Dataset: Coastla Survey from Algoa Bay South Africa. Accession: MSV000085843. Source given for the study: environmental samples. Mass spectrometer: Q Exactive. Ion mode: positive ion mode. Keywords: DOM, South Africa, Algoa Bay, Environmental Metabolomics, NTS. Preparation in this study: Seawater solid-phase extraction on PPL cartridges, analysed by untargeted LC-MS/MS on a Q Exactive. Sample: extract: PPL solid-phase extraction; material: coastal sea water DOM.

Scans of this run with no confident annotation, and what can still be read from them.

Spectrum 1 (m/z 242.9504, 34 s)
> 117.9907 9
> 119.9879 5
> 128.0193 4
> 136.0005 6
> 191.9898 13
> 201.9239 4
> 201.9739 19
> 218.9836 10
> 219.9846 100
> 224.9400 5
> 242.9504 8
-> Likely inorganic or metal-containing ion.

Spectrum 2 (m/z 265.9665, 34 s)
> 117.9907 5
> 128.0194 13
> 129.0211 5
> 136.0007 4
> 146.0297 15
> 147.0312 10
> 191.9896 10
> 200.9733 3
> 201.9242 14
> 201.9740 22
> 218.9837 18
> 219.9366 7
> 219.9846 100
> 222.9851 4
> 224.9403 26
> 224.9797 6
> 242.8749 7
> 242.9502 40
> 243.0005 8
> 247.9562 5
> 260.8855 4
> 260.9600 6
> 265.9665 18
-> Likely inorganic or metal-containing ion.

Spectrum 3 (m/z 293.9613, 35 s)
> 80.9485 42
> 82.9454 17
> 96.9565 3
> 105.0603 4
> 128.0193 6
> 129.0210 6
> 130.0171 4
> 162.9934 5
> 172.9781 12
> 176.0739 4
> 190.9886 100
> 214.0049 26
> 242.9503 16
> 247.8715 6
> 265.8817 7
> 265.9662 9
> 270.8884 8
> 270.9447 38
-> Likely inorganic or metal-containing ion.

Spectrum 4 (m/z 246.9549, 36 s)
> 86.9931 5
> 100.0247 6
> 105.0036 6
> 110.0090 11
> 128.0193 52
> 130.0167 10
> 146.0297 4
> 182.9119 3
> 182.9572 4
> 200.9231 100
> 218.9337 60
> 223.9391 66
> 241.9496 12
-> Likely inorganic or metal-containing ion.

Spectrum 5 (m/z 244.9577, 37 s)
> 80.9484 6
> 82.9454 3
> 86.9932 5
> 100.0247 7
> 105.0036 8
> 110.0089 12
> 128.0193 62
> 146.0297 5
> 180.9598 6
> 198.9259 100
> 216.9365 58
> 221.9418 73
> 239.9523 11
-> Likely inorganic or metal-containing ion.

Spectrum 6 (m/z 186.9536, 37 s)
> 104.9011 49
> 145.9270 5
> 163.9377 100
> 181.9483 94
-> Likely inorganic or metal-containing ion.

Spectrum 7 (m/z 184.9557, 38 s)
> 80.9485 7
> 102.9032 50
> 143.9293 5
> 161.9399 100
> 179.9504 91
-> Likely inorganic or metal-containing ion.

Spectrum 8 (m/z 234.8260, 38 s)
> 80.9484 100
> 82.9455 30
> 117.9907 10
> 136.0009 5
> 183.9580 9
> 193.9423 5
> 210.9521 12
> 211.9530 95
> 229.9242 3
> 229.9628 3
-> Likely inorganic or metal-containing ion.

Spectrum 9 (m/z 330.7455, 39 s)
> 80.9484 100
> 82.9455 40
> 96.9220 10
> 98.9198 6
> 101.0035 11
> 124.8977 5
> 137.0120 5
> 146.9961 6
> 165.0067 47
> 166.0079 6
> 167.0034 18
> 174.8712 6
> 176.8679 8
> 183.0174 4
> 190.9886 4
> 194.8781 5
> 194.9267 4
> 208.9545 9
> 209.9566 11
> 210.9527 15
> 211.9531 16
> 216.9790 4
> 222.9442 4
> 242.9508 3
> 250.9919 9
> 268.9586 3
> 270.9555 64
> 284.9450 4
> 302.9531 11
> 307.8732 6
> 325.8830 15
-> Likely inorganic or metal-containing ion.

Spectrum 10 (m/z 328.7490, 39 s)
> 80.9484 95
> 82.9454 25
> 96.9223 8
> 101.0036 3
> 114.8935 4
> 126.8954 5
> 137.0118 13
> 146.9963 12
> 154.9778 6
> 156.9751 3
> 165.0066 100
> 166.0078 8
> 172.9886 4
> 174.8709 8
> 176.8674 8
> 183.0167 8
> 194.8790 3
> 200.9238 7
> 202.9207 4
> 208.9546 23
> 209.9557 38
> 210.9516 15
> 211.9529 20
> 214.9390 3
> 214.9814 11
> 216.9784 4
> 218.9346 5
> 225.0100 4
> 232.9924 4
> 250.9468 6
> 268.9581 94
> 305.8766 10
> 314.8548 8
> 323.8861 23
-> Likely inorganic or metal-containing ion.

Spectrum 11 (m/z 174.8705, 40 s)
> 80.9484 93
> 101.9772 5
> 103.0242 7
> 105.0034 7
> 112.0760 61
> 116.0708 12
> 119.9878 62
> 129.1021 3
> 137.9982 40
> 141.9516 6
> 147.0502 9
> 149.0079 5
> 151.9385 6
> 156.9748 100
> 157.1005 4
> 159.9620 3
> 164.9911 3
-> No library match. Formula: undetermined.

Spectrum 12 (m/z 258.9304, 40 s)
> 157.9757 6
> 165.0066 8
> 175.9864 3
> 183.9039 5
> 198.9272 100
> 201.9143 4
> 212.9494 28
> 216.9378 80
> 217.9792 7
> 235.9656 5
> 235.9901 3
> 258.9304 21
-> Likely inorganic or metal-containing ion.

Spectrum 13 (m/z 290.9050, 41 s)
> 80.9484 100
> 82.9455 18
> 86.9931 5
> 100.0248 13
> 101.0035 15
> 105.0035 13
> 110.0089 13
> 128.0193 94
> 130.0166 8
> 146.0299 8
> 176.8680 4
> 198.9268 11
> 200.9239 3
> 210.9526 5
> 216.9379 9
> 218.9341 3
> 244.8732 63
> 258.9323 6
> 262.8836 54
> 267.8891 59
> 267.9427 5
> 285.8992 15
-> Likely inorganic or metal-containing ion.

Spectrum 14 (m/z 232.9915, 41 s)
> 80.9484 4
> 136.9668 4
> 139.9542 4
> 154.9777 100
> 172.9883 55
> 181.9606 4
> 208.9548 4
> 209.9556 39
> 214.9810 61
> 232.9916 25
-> Likely inorganic or metal-containing ion.

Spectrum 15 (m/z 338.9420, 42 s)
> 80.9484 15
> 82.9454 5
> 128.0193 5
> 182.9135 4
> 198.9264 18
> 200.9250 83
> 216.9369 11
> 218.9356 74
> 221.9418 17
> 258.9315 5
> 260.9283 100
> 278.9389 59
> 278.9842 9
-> Likely inorganic or metal-containing ion.

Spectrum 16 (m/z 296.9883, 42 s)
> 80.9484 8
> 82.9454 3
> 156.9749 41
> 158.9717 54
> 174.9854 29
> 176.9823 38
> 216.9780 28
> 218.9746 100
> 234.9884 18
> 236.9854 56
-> Likely inorganic or metal-containing ion.
